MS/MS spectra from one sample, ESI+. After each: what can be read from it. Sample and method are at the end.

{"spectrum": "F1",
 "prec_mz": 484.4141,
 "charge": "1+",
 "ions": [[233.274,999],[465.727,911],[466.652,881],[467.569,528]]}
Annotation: Best ion formula, uncertain: C32H54NO2+. A better scan would help confirm this. Retention 3837 s.

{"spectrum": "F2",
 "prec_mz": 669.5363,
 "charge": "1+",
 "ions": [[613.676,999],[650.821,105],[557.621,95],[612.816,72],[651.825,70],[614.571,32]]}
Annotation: Reads as inorganic or metal-containing ion. (p = 0.65). Retention 3840 s.

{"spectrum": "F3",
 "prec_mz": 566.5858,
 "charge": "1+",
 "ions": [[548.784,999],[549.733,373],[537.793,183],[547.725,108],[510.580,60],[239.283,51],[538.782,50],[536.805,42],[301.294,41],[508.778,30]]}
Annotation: Reads as inorganic or metal-containing ion. (p = 0.65). Retention 3840 s.

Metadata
Source: Homo sapiens
Acquired on: LTQ Orbitrap Velos
Time: 36 h
Treatment: mock infection
Material: primary human airway epithelial cells
Method: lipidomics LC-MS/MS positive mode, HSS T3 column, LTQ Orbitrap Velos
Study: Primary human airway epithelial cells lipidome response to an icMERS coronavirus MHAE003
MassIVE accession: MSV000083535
